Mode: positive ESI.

dict(id="S1", precursor=503.3362, peak_list=[(119.085, 6, "C9H11+"), (145.101, 7, "C11H13+"), (147.115, 5), (157.102, 7, "C12H13+"), (159.116, 7, "C12H15+"), (171.115, 5), (173.132, 11, "C13H17+"), (175.148, 9, "C13H19+"), (183.105, 8), (184.085, 8), (187.148, 8, "C14H19+"), (199.147, 6, "C15H19+"), (201.163, 8, "C15H21+"), (211.097, 100, "C11H15O4+"), (212.100, 25), (221.153, 5, "C14H21O2+"), (229.160, 6), (467.312, 6, "C30H43O4+ (loss of 2 H2O)")])
Annotation: Best ion formula, uncertain: C30H47O6+. (p = 0.86). RT 5.0 min.

dict(id="S2", precursor=485.3246, peak_list=[(119.087, 24), (145.098, 15), (147.111, 17), (149.059, 11, "C9H9O2+"), (159.115, 24), (161.097, 15, "C11H13O+"), (173.138, 14), (175.146, 12), (187.147, 27, "C14H19+"), (189.164, 15, "C14H21+"), (196.109, 29, "C11H16O3+•"), (197.116, 100, "C11H17O3+"), (198.124, 24), (201.127, 14, "C14H17O+"), (201.165, 28), (205.160, 11), (421.307, 12, "C29H41O2+ (loss of CH2O2 + H2O)"), (439.321, 12, "C29H43O3+ (loss of CH2O2)")])
Annotation: Best ion formula, uncertain: C30H45O5+. (p = 0.80). RT 5.0 min.

dict(id="S3", precursor=489.3206, peak_list=[(121.101, 48, "C9H13+"), (133.100, 49, "C10H13+"), (145.102, 43, "C11H13+"), (147.115, 49), (159.116, 48, "C12H15+"), (161.133, 77, "C12H17+"), (173.133, 87, "C13H17+"), (175.149, 100, "C13H19+"), (177.127, 31, "C12H17O+"), (187.148, 96, "C14H19+"), (191.144, 95, "C13H19O+"), (193.159, 69, "C13H21O+"), (197.118, 90, "C11H17O3+"), (201.162, 32, "C15H21+"), (205.158, 45, "C14H21O+"), (379.301, 32, "C27H39O+ (loss of C2H6O5)"), (397.308, 33, "C27H41O2+ (loss of C2H4O4)"), (407.290, 48)])
Annotation: Likely formula C29H44O6 ([M+H]+, ion C29H45O6+). (p = 0.89). RT 5.0 min.
Possible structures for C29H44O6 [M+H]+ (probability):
- CC1(C)CCC2(C(=O)O)CCC3=C(CCC4C3(C)CCC3C4(C)CC(O)C(O)C3(C)C(=O)O)C2C1, p=15%
- something else, p=85%

dict(id="S4", precursor=511.3028, peak_list=[(149.096, 1), (182.095, 2), (183.102, 20, "C10H15O3+"), (184.087, 7), (192.147, 2), (211.135, 3), (221.114, 1), (224.106, 12), (225.113, 73, "C12H17O4+"), (226.116, 5), (335.187, 1), (447.242, 3), (465.250, 6), (467.317, 4), (483.271, 2), (508.298, 1), (509.283, 1), (511.302, 100, "precursor")])
Annotation: Best ion formula, uncertain: C29H44NaO6+. This scan alone may not settle the call. (p = 0.71). RT 5.0 min.

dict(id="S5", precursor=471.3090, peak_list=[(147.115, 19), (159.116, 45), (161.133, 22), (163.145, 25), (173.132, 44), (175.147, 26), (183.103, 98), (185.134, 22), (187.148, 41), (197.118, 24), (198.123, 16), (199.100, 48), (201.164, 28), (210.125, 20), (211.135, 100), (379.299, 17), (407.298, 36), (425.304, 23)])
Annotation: Best ion formula, uncertain: C29H43O5+. RT 5.0 min.

dict(id="S6", precursor=534.3419, peak_list=[(164.075, 12), (171.117, 12, "C13H15+"), (173.133, 10, "C13H17+"), (183.101, 36, "C10H15O3+"), (187.145, 11), (262.048, 8), (263.059, 86), (407.295, 8, "C28H39O2+ (loss of C2H9NO5)"), (453.298, 13, "C29H41O4+ (loss of CH7NO3)"), (454.307, 12, "C29H42O4+•"), (498.323, 28, "C30H44NO5+ (loss of 2 H2O)"), (499.316, 21), (514.316, 11), (516.329, 100, "C30H46NO6+ (loss of H2O)"), (517.335, 27), (531.317, 8), (532.325, 11), (534.345, 39, "precursor")])
Annotation: Best ion formula, uncertain: C30H48NO7+. (p = 0.54). RT 5.1 min.

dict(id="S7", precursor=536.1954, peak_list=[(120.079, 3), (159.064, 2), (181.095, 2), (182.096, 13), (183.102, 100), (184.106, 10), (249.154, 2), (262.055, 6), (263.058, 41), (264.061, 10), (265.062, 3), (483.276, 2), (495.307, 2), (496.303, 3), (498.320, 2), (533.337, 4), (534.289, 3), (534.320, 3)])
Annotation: Formula candidates: C20H35NNaO14+ (66% of fragment height). RT 5.1 min.

dict(id="S8", precursor=473.3259, peak_list=[(121.100, 4, "C9H13+"), (133.101, 5, "C10H13+"), (146.059, 10), (159.117, 8, "C12H15+"), (161.132, 7, "C12H17+"), (164.071, 8), (171.102, 6, "C9H15O3+"), (173.132, 5, "C13H17+"), (183.104, 5), (187.145, 4), (198.091, 11), (199.097, 100, "C10H15O4+"), (199.148, 6, "C15H19+"), (200.101, 15), (201.163, 4), (274.144, 25), (275.148, 4), (455.313, 4)])
Annotation: The ion is C29H45O5+. This scan alone may not settle the call. (p = 0.98). RT 5.1 min.

dict(id="S9", precursor=455.3151, peak_list=[(107.109, 2), (111.081, 2), (133.101, 3), (135.113, 2), (158.092, 2), (182.096, 10), (183.102, 100, "C10H15O3+"), (184.105, 15), (187.149, 1), (208.056, 1), (215.139, 1), (219.174, 2), (269.072, 2), (335.182, 2), (353.206, 2), (410.277, 2), (419.325, 2), (438.338, 1)])
Annotation: Best ion formula, uncertain: C29H43O4+. Another ion of the same compound would help confirm this. (p = 0.85). RT 5.2 min.

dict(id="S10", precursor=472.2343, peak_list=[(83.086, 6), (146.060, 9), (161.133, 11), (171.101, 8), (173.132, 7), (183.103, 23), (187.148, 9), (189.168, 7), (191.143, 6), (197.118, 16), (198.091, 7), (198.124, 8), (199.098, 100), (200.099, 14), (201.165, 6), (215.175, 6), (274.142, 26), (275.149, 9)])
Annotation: Low-mass fragments fit 173.132 C13H17+, 161.133 C12H17+, 83.086 C6H11+. RT 5.2 min.

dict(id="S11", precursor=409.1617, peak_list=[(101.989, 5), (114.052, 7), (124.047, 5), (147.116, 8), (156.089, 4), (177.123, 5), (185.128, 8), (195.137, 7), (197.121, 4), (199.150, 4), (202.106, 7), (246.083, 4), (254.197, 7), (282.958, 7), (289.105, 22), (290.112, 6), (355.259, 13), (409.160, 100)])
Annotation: Best ion formula, uncertain: C22H26NaO6+. RT 5.2 min.

dict(id="S12", precursor=387.1796, peak_list=[(85.030, 2), (91.039, 1), (91.055, 2), (93.070, 11, "C7H9+"), (103.053, 5, "C8H7+"), (105.070, 100, "C8H9+"), (106.073, 13), (107.077, 2), (111.043, 2), (119.049, 3), (121.064, 17, "C8H9O+"), (129.050, 2), (142.076, 1), (147.064, 2), (147.112, 1), (181.034, 1), (213.127, 2), (355.235, 2)])
Annotation: [M+H]+ of C22H26O6; best candidate, uncertain: Cc1ccc(C2OC3COC(c4ccc(C)cc4)OC3C(C(O)CO)O2)cc1. (p = 0.51). RT 5.3 min.
Possible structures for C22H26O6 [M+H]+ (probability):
- Cc1ccc(C2OC3COC(c4ccc(C)cc4)OC3C(C(O)CO)O2)cc1, p=51%
- Cc1ccc(C2OCC(C3OC(c4ccc(C)cc4)OC3C(O)CO)O2)cc1, p=5%
- Cc1ccc(C2OCC(C(O)C(O)C3COC(c4ccc(C)cc4)O3)O2)cc1, p=4%
- something else, p=40%

dict(id="S13", precursor=790.3793, peak_list=[(93.071, 13, "C7H9+"), (105.070, 67, "C8H9+"), (110.072, 15), (119.049, 22, "C8H7O+"), (121.063, 29), (129.100, 23), (136.072, 25), (147.070, 26), (157.137, 12), (173.099, 12), (195.101, 12, "C11H15O3+"), (224.088, 13), (230.122, 12), (267.119, 34), (268.124, 16), (387.182, 33, "C25H25NO3+•"), (409.163, 100, "C24H25O6+"), (468.253, 11, "C31H34NO3+")])
Annotation: Best ion formula, uncertain: C44H56NO12+. Another ion of the same compound would help confirm this. (p = 0.77). RT 5.3 min.

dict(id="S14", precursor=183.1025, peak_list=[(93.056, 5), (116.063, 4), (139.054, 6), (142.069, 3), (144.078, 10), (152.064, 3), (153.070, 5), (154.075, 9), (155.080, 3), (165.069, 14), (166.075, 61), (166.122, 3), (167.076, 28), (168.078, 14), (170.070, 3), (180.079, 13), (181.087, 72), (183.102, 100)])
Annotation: Best ion formula, uncertain: C10H15O3+. May be an in-source fragment. RT 5.3 min.

dict(id="S15", precursor=517.3150, peak_list=[(107.084, 4), (119.086, 3), (121.100, 4), (145.101, 4, "C11H13+"), (175.148, 8, "C13H19+"), (182.069, 4), (196.114, 4), (212.105, 16, "C11H16O4+•"), (213.113, 97, "C11H17O4+"), (214.116, 19), (227.128, 100, "C12H19O4+"), (228.131, 34), (229.135, 5), (357.156, 5), (499.258, 7), (500.257, 7), (514.282, 69), (515.284, 43)])
Annotation: Best ion formula, uncertain: C30H45O7+. This scan alone may not settle the call. (p = 0.83). RT 5.3 min.

dict(id="S16", precursor=453.2227, peak_list=[(107.087, 5), (182.097, 32, "C13H12N+"), (183.102, 100, "C10H15O3+"), (183.135, 3), (192.063, 3), (206.083, 3), (208.060, 5, "C10H10NO4+"), (209.057, 19), (223.072, 4), (234.081, 3), (249.086, 3), (251.064, 17), (263.083, 4), (269.076, 12, "C11H13N2O6+ (loss of C11H20O2)"), (278.068, 4), (291.102, 3), (295.094, 9), (407.214, 8)])
Annotation: Best ion formula, uncertain: C22H33N2O8+. (p = 0.70). RT 5.4 min.

dict(id="S17", precursor=457.3312, peak_list=[(109.101, 9, "C8H13+"), (119.086, 7, "C9H11+"), (133.099, 9), (135.117, 10, "C10H15+"), (145.100, 7, "C11H13+"), (147.115, 9), (149.130, 6), (159.117, 8, "C12H15+"), (161.131, 7), (163.147, 9), (175.150, 12), (177.165, 7), (182.095, 11), (183.102, 100, "C10H15O3+"), (184.105, 15), (187.149, 16), (189.165, 13), (201.164, 12, "C15H21+")])
Annotation: The ion is C29H45O4+. This scan alone may not settle the call. (p = 0.93). RT 5.4 min.

dict(id="S18", precursor=471.3090, peak_list=[(119.086, 13, "C9H11+"), (121.100, 18, "C9H13+"), (159.116, 16, "C12H15+"), (161.131, 15), (169.101, 15, "C13H13+"), (173.131, 28, "C13H17+"), (176.156, 11, "C13H20+•"), (177.126, 13, "C12H17O+"), (183.103, 46), (185.127, 19), (187.149, 13, "C14H19+"), (191.179, 12, "C14H23+"), (197.117, 100, "C11H17O3+"), (198.119, 13), (199.148, 11, "C15H19+"), (201.163, 11, "C15H21+"), (233.153, 12, "C15H21O2+"), (407.292, 13, "C28H39O2+ (loss of CH2O2 + H2O)")])
Annotation: Best ion formula, uncertain: C29H43O5+. This scan alone may not settle the call. (p = 0.67). RT 5.4 min.

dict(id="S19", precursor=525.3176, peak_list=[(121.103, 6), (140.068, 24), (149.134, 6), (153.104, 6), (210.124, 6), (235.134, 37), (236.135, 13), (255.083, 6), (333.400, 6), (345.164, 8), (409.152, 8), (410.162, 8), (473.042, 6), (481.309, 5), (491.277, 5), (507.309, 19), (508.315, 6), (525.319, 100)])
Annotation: Best ion formula, uncertain: C30H46NaO6+. RT 5.5 min.

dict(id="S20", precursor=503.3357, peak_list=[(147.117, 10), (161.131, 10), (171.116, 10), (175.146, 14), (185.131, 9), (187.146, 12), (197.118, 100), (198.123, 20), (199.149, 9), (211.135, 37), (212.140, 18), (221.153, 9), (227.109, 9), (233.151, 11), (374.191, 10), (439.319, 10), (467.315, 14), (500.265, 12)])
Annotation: Best ion formula, uncertain: C30H47O6+. This scan alone may not settle the call. RT 5.5 min.

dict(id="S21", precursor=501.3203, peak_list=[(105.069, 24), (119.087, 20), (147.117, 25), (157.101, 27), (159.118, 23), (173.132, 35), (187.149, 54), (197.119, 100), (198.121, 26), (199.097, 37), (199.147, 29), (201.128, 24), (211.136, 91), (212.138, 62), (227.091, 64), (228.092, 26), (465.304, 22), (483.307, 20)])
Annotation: The ion is C30H45O6+. This scan alone may not settle the call. RT 5.6 min.

dict(id="S22", precursor=472.2704, peak_list=[(119.086, 7, "C9H11+"), (145.101, 10, "C11H13+"), (147.115, 6), (159.115, 10), (161.132, 13, "C12H17+"), (173.131, 12), (175.147, 18, "C13H19+"), (183.105, 6), (185.131, 9, "C14H17+"), (187.149, 18, "C14H19+"), (189.163, 5, "C14H21+"), (193.160, 7, "C13H21O+"), (196.111, 8, "C14H14N+"), (197.118, 100, "C14H15N+•"), (198.121, 13), (199.147, 6, "C15H19+"), (201.163, 6, "C15H21+"), (203.143, 5, "C14H19O+")])
Annotation: Best ion formula, uncertain: C27H38NO6+. This scan alone may not settle the call. (p = 0.77). RT 5.7 min.

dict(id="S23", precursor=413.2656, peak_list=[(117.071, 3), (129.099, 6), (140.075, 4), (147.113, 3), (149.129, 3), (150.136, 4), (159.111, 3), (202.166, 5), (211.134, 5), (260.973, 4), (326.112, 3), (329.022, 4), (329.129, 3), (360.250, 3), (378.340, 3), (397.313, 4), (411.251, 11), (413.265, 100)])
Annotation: Best ion formula, uncertain: C24H38NaO4+. RT 5.7 min.

dict(id="S24", precursor=484.2336, peak_list=[(182.097, 1), (183.102, 9, "C10H15O3+"), (184.087, 6, "C11H10N3+"), (185.090, 1), (197.118, 1), (210.091, 11, "C14H12NO+"), (211.097, 100, "C12H11N4+"), (212.100, 14)])
Annotation: Tentatively CN(C(=O)Oc1cccc(-c2ccc(N3CCOCC3)cc2)c1)C1(c2ccnc(C#N)n2)CCCC1 or a related isomer (C28H29N5O3, [M+H]+). (p = 0.51). RT 5.7 min.

dict(id="S25", precursor=457.3283, peak_list=[(135.114, 7), (137.132, 9, "C10H17+"), (145.101, 11, "C11H13+"), (149.132, 8, "C11H17+"), (161.126, 8), (175.145, 9), (177.161, 12), (183.102, 39, "C10H15O3+"), (185.127, 7), (187.147, 22, "C14H19+"), (188.153, 7), (191.148, 8), (196.111, 12), (197.118, 100, "C11H17O3+"), (201.162, 8), (211.130, 7), (411.324, 9, "C28H43O2+ (loss of CH2O2)"), (443.227, 8)])
Annotation: Best ion formula, uncertain: C29H45O4+. This scan alone may not settle the call. (p = 0.86). RT 5.9 min.

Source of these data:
Organism or sample type: Mus musculus
Instrument: impact
Extract: methanol-water (1:1)
Material: caecum tissue
Health: healthy
Method: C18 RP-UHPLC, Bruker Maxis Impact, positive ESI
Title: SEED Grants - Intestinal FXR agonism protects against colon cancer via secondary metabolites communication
